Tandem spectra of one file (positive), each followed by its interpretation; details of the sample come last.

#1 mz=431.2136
top (above 50% of base peak) | 229.1546 [C11H21N2O3+] 86.0965 [C5H12N+] 70.0654 [C4H8N+]
high (20-50%) | 311.1709 152.0819 [C7H10N3O+]
mid (5-20%) | 395.1926 [C18H27N4O6+ (loss of 2 H2O)] 293.1602 269.1605 [C12H21N4O3+] 230.1584 182.0813 [C9H12NO3+] 129.1025 [C6H13N2O+] 110.0714 [C5H8N3+] 84.0808 [C5H10N+] 84.0444 [C4H6NO+] 72.0810 [C4H10N+]
low (below 5%) | 347.1713 247.1550 236.1032 218.0924 [C11H12N3O2+] 148.0605 [C5H10NO4+] 102.0550 71.0687
Call: Ion C18H31N4O8+, likely [M+H]+ of C18H30N4O8; structure open. RT = 0.6 min.
Ranked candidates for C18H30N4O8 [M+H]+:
- CC(C)CC(NC(=O)C(Cc1c[nH]cn1)NCC1(O)OC(CO)C(O)C1O)C(=O)O (in silico): 0.06
- CC(C)CC(NC(=O)C(Cc1cnc[nH]1)NC1OC(CO)C(O)C(O)C1O)C(=O)O: 0.05
- CCC(C)C(NC(=O)C(Cc1c[nH]cn1)NCC1(O)OC(CO)C(O)C1O)C(=O)O (in silico): 0.03
- none of these: 0.86

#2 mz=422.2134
top (above 50% of base peak) | 339.1550 [C16H23N2O6+ (loss of CH9NO3)] 338.1710 [C16H24N3O5+ (loss of CH8O4)] 164.1070 [C10H14NO+] 86.0965 [C5H12N+] 84.0808 [C5H10N+]
high (20-50%) | 387.1756 [C17H27N2O8+ (loss of H2O + NH3)] 368.1815 [C17H26N3O6+ (loss of 3 H2O)] 338.2066 241.1545 [C12H21N2O3+] 230.1385 [C11H20NO4+] 225.0870 [C10H13N2O4+] 223.0688 196.1335 [C11H18NO2+] 195.1495 [C11H19N2O+] 194.1179 [C11H16NO2+] 130.0501 [C5H8NO3+] 96.0443 [C5H6NO+] 81.0336 [C5H5O+]
mid (5-20%) | 238.0708 226.0709 [C10H12NO5+] 212.1282 [C11H18NO3+] 82.0652 [C5H8N+]
Call: Tentative composition C17H32N3O9+. This ion alone may not settle the call. RT = 0.3 min

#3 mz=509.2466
top (above 50% of base peak) | 128.1071 [C7H14NO+] 86.0964 [C5H12N+]
high (20-50%) | 234.1082 [C8H16N3O5+] 225.1232 [C11H17N2O3+] 155.1179 [C8H15N2O+] 147.0766 [C5H11N2O3+] 130.0501 [C5H8NO3+]
mid (5-20%) | 389.2031 284.1604 [C13H22N3O4+] 266.1494 [C13H20N3O3+] 257.1495 [C12H21N2O4+] 242.1496 [C11H20N3O3+] 230.1384 [C11H20NO4+] 217.0818 [C8H13N2O5+] 216.0978 [C8H14N3O4+] 212.1282 [C11H18NO3+] 199.0717 [C8H11N2O4+] 173.1285 [C8H17N2O2+] 131.1181 [C6H15N2O+] 101.0710 [C4H9N2O+] 85.0285 [C4H5O2+] 84.0444 [C4H6NO+]
Call: Ion C20H37N4O11+, likely [M+H]+ of C20H36N4O11; structure open. RT = 0.6 min

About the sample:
Organism or sample type: Lactobacillus acidophilus
Acquired on: Q Exactive
Preparation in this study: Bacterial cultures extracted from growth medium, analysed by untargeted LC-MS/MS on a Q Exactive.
This injection: strain: G000011985 | Lactobacillus acidophilus ATCC 832; treatment: no bile acids (control); material: bacterial culture; time: 0 h
Project: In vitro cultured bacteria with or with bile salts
